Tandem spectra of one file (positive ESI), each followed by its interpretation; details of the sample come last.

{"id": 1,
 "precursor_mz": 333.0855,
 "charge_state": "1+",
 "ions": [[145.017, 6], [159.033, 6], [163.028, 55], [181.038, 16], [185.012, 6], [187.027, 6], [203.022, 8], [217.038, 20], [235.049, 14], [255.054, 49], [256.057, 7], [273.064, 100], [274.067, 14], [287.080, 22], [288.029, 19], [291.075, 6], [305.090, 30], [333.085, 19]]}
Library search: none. Ranked ion formulas (unconfirmed): C12H18N2O7P+ (score 0.10, explains 92%). Neutral losses: CO to 305.090, C2H7N to 288.029, CH2O2 to 287.080, C2H4O2 to 273.064. It comes off at 2.6 min.

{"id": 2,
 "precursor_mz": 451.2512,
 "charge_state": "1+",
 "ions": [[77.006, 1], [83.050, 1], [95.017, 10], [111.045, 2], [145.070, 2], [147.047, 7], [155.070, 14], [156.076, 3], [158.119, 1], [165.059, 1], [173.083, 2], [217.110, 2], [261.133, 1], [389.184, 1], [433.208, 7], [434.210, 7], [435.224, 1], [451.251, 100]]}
Tentative composition C19H40NaO10+. This ion alone may not settle the call. It comes off at 2.6 min.

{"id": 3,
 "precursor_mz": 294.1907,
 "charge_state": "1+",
 "ions": [[89.061, 16, "C4H9O2+"], [102.093, 29], [111.046, 57, "C6H7O2+"], [114.092, 67], [115.076, 27, "C6H11O2+"], [123.092, 74], [129.056, 20, "C6H9O3+"], [143.070, 30, "C7H11O3+"], [145.136, 16], [149.073, 34], [155.072, 30], [158.119, 15, "C8H16NO2+"], [161.081, 44, "C7H13O4+"], [173.081, 30], [187.096, 33], [217.107, 100, "C10H17O5+ (C3H11NO lost)"], [218.113, 15], [249.133, 25, "C11H21O6+ (C2H7N lost)"]]}
Tentative composition C13H28NO6+. A better scan would help confirm this. (p = 0.79). It comes off at 2.6 min.

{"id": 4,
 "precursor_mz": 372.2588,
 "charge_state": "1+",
 "ions": [[89.060, 5, "C4H9O2+ from *COCCOC"], [103.076, 100, "C5H11O2+ from *CCOCCOC"], [104.079, 7], [114.092, 2], [117.091, 1], [123.092, 3], [133.086, 4, "C6H13O3+ from *COCCOCCOC"], [147.101, 38, "C7H15O3+ from *CCOCCOCCOC"], [148.105, 4], [149.071, 2], [158.117, 2], [177.112, 1], [191.127, 2], [355.232, 5, "C16H35O8+ (NH3 lost)"], [356.235, 1], [372.259, 10, "precursor"]]}
Likely COCCOCCOCCOCCOCCOCCOCCOC (C16H34O8, [M+NH4]+). (p = 0.80). It comes off at 2.6 min.
Ranked candidates for C16H34O8 [M+NH4]+: COCCOCCOCCOCCOCCOCCOCCOC: 0.80; other: 0.20

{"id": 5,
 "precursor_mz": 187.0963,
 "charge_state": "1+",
 "ions": [[83.050, 14, "C5H7O+"], [89.024, 6, "C3H5O3+ (C6H10O lost)"], [97.065, 2], [99.044, 1], [99.081, 8, "C6H11O+ (C3H4O3 lost)"], [101.060, 8, "C5H9O2+ (C4H6O2 lost)"], [103.039, 6, "C4H7O3+ (C5H8O lost)"], [111.044, 34, "C6H7O2+ (C3H8O2 lost)"], [112.048, 2], [113.060, 3], [115.076, 9, "C6H11O2+ (C3H4O2 lost)"], [127.075, 8, "C7H11O2+ (C2H4O2 lost)"], [129.055, 13, "C6H9O3+ (C3H6O lost)"], [137.060, 2], [143.070, 3], [155.070, 100], [156.073, 10], [187.096, 67, "precursor"]]}
C9H15O4+; most likely C9H14O4 as [M+H]+. No structure assigned. (p = 0.75). It comes off at 2.6 min.

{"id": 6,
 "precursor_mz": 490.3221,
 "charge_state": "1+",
 "ions": [[87.044, 8, "C4H7O2+"], [89.060, 88, "C4H9O2+"], [90.063, 5], [103.076, 100, "C5H11O2+ from *CCOCCOC"], [104.079, 6], [117.091, 3], [131.070, 2], [133.086, 58, "C6H13O3+"], [134.089, 5], [147.101, 33, "C7H15O3+ from *CCOCCOCCOC"], [148.105, 3], [177.112, 16, "C8H17O4+"], [191.127, 2], [193.096, 2], [221.139, 3], [473.295, 11, "C21H45O11+ (NH3 lost)"], [474.299, 3], [490.322, 2, "precursor"]]}
Likely COCCOCCOCCOCCOCCOCCOCCOCCOCCOCCO (C21H44O11, [M+NH4]+). (p = 0.75). It comes off at 2.6 min.
Ranked candidates for C21H44O11 [M+NH4]+: COCCOCCOCCOCCOCCOCCOCCOCCOCCOCCO: 0.75; other: 0.25

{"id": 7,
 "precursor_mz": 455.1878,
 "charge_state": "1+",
 "ions": [[111.044, 3], [129.055, 2], [149.071, 3], [155.070, 3], [173.081, 2], [193.097, 4], [203.091, 1], [217.107, 3], [239.089, 100, "C10H16NaO5+"], [240.092, 14], [241.094, 2], [247.117, 1], [259.107, 1], [291.143, 4], [365.171, 1], [439.208, 1], [455.188, 40, "precursor"]]}
Tentative composition C20H32NaO10+. (p = 0.66). It comes off at 2.7 min.

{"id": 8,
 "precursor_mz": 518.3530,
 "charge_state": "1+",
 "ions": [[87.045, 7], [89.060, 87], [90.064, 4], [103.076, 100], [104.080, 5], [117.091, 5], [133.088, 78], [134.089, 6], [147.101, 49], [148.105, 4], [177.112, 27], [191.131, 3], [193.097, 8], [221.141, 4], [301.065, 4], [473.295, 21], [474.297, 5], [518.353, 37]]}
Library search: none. No formula scored well. Neutral losses: C2H7N to 473.295. Fragments with one fitting formula: 89.060 C4H9O2+, 87.045 C4H7O2+. Possible markers: 89.060 (polyethylene glycol unit). It comes off at 2.7 min.

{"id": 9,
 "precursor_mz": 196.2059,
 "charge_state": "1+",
 "ions": [[83.086, 6, "C6H11+ from *C1CCCCC1"], [112.112, 1], [114.128, 20, "C7H16N+ from *N(C)C1CCCCC1"], [115.131, 2], [196.206, 100, "precursor"]]}
Likely N,N-Dicyclohexylmethylamine, CN(C1CCCCC1)C1CCCCC1 (C13H25N, [M+H]+). (p = 0.88). It comes off at 2.7 min.
Ranked candidates for C13H25N [M+H]+: N,N-Dicyclohexylmethylamine, CN(C1CCCCC1)C1CCCCC1: 0.88; N-hept-6-enylcyclohexanamine, C=CCCCCCNC1CCCCC1: 0.05; other: 0.07

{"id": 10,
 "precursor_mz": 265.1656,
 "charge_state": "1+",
 "ions": [[75.100, 14], [83.050, 9, "C5H7O+"], [97.065, 8, "C6H9O+"], [100.076, 35, "C5H10NO+"], [111.044, 94, "C6H7O2+"], [115.075, 48, "C6H11O2+"], [129.055, 25], [143.070, 76], [155.070, 35], [161.081, 59], [173.081, 39], [187.096, 61], [199.096, 6], [217.107, 100, "C11H13N4O+ (C2H8O lost)"], [218.110, 7], [248.139, 20, "C13H18N3O2+ (NH3 lost)"], [249.132, 16], [265.165, 42, "precursor"]]}
Tentative composition C13H21N4O2+. (p = 0.51). It comes off at 2.7 min.

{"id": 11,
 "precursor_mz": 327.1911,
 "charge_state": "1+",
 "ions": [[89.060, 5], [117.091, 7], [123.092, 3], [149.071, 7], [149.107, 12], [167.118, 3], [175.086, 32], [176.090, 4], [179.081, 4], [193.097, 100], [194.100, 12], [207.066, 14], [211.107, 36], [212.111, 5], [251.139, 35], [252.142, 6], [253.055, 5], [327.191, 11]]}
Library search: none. Ranked ion formulas (unconfirmed): C16H27N2O5+ (score 0.25, explains 75%). It comes off at 2.7 min.

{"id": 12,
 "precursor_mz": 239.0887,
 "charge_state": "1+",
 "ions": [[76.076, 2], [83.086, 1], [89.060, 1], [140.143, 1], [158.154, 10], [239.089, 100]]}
Ion formula C10H16NaO5+; adduct and structure open. This ion alone may not settle the call. It comes off at 2.7 min.

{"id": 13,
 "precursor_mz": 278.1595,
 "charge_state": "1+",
 "ions": [[83.050, 3], [89.060, 5, "C4H9O2+"], [101.060, 2], [111.044, 10, "C6H7O2+"], [127.075, 2], [129.055, 2], [133.086, 1], [151.096, 1], [155.070, 69], [156.073, 7], [159.049, 1], [173.081, 41, "C8H13O4+"], [174.084, 5], [217.107, 8, "C10H17O5+ (C2H7NO lost)"], [236.080, 2], [261.133, 100, "C12H21O6+ (NH3 lost)"], [262.136, 16], [263.138, 2]]}
Tentatively 1,4,7,10-tetraoxacyclohexadecane-11,16-dione, O=C1CCCCC(=O)OCCOCCOCCO1 (C12H20O6, [M+NH4]+). (p = 0.61). It comes off at 2.7 min.
Ranked candidates for C12H20O6 [M+NH4]+: 1,4,7,10-tetraoxacyclohexadecane-11,16-dione, O=C1CCCCC(=O)OCCOCCOCCO1: 0.61; other: 0.39

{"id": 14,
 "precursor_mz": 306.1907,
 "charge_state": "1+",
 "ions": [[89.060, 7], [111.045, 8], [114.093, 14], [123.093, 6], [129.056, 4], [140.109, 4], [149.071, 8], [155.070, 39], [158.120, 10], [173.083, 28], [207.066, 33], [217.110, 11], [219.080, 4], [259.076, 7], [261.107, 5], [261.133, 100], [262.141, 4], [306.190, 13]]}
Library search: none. No formula scored well. Neutral losses: C2H7N to 261.133. Fragments with one fitting formula: 123.093 C7H11N2+, 114.093 C6H12NO+, 89.060 C4H9O2+. It comes off at 2.7 min.

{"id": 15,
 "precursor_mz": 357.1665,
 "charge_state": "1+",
 "ions": [[89.060, 3], [103.076, 6, "C5H11O2+"], [106.065, 3], [108.068, 4], [114.091, 4, "C6H12NO+"], [123.092, 100, "C7H11N2+"], [124.095, 8], [149.071, 51, "C8H9N2O+"], [150.074, 4], [158.118, 3], [166.097, 24, "C8H12N3O+"], [167.118, 4], [192.076, 10, "C9H10N3O2+"], [271.155, 7], [297.134, 2], [314.161, 13, "C16H20N5O2+ (HNCO lost)"], [315.163, 3], [323.113, 3]]}
Tentative composition C17H21N6O3+. (p = 0.53). It comes off at 2.7 min.

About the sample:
Organism or sample type: Homo sapiens
Instrument: Q Exactive
Preparation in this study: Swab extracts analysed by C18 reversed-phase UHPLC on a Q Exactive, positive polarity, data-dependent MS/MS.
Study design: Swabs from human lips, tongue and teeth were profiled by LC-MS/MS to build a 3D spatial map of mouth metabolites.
Method: C18 RP-UHPLC, Q Exactive, positive mode
Material: mouth swab
Study: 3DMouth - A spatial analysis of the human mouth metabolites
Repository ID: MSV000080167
